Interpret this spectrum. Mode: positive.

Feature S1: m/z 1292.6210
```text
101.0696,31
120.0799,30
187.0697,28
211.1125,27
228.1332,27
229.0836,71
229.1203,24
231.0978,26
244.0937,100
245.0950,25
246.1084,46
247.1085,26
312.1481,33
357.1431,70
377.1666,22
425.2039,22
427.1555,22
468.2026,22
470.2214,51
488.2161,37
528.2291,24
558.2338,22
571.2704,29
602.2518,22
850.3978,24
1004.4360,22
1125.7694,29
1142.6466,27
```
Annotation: Low-mass fragments fit 120.0799 C8H10N+, 101.0696 C4H9N2O+. Often a marker: 120.0799 (phenylalanine immonium); isomers are possible. tR 428 s.

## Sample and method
Organism or sample type: Mus musculus
MS platform: maXis
Preparation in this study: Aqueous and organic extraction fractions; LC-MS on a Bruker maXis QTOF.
Sample metadata: extract: aqueous
Study: Mouse dataset
Tags: Mouse
MassIVE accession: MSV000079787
